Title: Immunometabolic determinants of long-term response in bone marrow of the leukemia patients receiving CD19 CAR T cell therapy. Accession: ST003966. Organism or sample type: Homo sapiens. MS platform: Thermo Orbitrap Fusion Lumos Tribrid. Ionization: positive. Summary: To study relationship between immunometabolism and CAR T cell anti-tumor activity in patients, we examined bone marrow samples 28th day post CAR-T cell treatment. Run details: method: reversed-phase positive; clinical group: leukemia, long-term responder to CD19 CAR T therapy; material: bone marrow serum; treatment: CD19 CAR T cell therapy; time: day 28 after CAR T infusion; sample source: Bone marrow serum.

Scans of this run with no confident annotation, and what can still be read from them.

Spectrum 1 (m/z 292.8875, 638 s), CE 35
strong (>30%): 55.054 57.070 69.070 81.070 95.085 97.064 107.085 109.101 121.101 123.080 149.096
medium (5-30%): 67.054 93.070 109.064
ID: Low-mass fragments fit 81.070 C6H9+, 69.070 C5H9+, 67.054 C5H7+, 57.070 C4H9+, 55.054 C4H7+.

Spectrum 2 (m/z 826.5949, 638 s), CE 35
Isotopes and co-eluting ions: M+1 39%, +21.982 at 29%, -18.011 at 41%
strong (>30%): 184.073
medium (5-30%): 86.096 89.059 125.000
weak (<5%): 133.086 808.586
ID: C46H85NO9P+; most likely C46H84NO9P as [M+H]+. No structure assigned. Likely class: Glycerophospholipids.
Annotated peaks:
- 184.073 = C5H15NO4P+
- 125.000 = C2H6O4P+
- 86.096 = C5H12N+

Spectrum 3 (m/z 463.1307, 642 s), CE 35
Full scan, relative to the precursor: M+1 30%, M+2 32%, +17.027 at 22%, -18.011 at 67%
strong (>30%): 95.085 109.101 123.080 184.073 223.063 225.043 299.061
medium (5-30%): 69.070 73.047 81.070 93.070 97.064 149.044 281.051
ID: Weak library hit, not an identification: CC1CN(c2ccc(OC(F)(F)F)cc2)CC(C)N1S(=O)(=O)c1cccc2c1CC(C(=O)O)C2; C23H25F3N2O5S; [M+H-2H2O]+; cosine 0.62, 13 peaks. Low-mass fragments fit 149.044 C5H9O5+, 123.080 C8H11O+, 109.101 C8H13+, 97.064 C6H9O+, 95.085 C7H11+, 93.070 C7H9+, 81.070 C6H9+, 69.070 C5H9+.

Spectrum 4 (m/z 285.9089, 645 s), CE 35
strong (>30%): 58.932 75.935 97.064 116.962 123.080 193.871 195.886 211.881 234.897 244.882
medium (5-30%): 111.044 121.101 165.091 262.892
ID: Unassigned.

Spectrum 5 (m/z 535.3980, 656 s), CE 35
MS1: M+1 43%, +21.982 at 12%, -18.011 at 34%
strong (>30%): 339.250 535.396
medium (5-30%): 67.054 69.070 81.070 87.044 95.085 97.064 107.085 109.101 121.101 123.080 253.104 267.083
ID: Low-mass fragments fit 123.080 C8H11O+, 121.101 C9H13+, 109.101 C8H13+, 107.085 C8H11+, 97.064 C6H9O+, 95.085 C7H11+, 87.044 C4H7O2+, 81.070 C6H9+, 69.070 C5H9+, 67.054 C5H7+.

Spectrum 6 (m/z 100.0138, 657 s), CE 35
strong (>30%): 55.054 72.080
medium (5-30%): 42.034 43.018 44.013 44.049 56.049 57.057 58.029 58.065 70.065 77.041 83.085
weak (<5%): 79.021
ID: Low-mass fragments fit 43.018 C2H3O+.

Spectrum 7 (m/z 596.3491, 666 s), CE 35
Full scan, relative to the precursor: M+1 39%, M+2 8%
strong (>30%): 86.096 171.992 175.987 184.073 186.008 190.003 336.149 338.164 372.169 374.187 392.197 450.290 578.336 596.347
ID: Mass differences fit H2O to 578.336, C6H10O4 to 450.290. Low-mass fragments fit 86.096 C5H12N+.

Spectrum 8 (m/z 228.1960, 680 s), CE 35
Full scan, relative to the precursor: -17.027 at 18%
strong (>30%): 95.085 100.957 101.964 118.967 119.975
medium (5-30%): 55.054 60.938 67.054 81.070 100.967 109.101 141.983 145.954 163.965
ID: Tentative composition C13H26NO2+. Some main peaks are unassigned, so the spectrum may be mixed.

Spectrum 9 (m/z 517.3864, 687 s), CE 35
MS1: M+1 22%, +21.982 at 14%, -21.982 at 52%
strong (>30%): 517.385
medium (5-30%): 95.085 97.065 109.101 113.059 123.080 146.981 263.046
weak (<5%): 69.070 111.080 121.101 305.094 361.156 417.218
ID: Low-mass fragments fit 123.080 C8H11O+, 121.101 C9H13+, 113.059 C6H9O2+, 111.080 C7H11O+, 109.101 C8H13+, 97.065 C6H9O+, 95.085 C7H11+, 69.070 C5H9+.

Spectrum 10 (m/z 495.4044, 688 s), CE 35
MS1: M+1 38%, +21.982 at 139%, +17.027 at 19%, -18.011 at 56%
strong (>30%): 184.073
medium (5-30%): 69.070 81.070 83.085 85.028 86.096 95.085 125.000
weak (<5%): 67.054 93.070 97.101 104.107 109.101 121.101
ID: Low-mass fragments fit 95.085 C7H11+, 86.096 C5H12N+, 85.028 C4H5O2+, 83.085 C6H11+, 81.070 C6H9+, 69.070 C5H9+.

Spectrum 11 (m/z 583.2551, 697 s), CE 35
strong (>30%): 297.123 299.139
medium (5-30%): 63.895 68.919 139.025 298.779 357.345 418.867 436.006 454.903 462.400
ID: No confident match or formula.

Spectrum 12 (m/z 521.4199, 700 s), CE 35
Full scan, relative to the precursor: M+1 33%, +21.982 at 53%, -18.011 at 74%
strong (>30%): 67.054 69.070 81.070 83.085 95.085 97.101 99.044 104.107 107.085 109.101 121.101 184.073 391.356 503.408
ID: Mass differences fit H2O to 503.408. Low-mass fragments fit 121.101 C9H13+, 109.101 C8H13+, 107.085 C8H11+, 104.107 C5H14NO+, 99.044 C5H7O2+, 97.101 C7H13+, 95.085 C7H11+, 83.085 C6H11+, 81.070 C6H9+, 69.070 C5H9+, 67.054 C5H7+.

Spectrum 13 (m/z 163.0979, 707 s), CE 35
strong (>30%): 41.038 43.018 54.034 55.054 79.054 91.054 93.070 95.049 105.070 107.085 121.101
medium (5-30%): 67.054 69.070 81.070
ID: Ion formula C8H11N4+; adduct and structure open.
Annotated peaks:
- 81.070 = C6H9+ loss of C2H2N4
- 79.054 = C6H7+ loss of C2H4N4
- 69.070 = C5H9+ loss of C3H2N4
- 67.054 = C5H7+ loss of C3H4N4
- 55.054 = C4H7+ loss of C4H4N4
- 54.034 = C3H4N+ loss of C5H7N3
- 41.038 = C3H5+ loss of C5H6N4

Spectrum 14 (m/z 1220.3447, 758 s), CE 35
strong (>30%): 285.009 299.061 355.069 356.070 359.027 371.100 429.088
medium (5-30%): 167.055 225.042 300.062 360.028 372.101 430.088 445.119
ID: Likely siloxane background ion.

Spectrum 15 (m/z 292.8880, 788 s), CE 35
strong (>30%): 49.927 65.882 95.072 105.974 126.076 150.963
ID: Likely inorganic or metal-containing ion.

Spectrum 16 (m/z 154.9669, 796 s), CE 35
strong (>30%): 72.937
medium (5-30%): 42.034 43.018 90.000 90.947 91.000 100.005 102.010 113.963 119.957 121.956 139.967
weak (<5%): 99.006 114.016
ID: No annotation.

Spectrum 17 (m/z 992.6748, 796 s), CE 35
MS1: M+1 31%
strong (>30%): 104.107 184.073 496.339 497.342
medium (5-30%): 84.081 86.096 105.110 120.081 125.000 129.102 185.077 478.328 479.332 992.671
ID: Ion formula C48H101N2O14P2+; adduct and structure open. What was isolated is the M+1 isotope of that ion.

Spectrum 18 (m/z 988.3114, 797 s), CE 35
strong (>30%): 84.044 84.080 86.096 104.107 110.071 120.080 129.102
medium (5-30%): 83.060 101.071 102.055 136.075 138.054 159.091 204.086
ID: Low-mass fragments fit 159.091 C10H11N2+, 138.054 C7H8NO2+, 136.075 C8H10NO+, 129.102 C6H13N2O+, 120.080 C8H10N+, 110.071 C5H8N3+, 104.107 C5H14NO+, 102.055 C4H8NO2+, 101.071 C4H9N2O+, 86.096 C5H12N+, 84.080 C5H10N+, 84.044 C4H6NO+, 83.060 C4H7N2+.

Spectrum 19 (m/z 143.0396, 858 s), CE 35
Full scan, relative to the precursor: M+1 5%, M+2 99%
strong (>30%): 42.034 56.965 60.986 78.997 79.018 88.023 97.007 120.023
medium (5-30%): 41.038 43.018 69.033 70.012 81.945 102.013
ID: Low-mass fragments fit 69.033 C4H5O+, 42.034 C2H4N+.

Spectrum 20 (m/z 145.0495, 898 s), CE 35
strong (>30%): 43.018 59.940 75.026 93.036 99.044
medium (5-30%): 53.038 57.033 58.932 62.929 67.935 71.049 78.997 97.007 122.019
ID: Ion formula C6H9O4+; adduct and structure open. Some main peaks are unassigned, so the spectrum may be mixed. The spectrum may be mixed.

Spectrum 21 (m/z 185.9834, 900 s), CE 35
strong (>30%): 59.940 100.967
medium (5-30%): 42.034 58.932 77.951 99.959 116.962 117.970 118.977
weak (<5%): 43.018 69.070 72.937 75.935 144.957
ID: Likely inorganic or metal-containing ion.

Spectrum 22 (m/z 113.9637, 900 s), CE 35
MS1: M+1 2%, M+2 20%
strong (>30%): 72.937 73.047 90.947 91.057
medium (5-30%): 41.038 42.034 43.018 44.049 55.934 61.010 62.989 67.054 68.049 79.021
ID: Unknown.
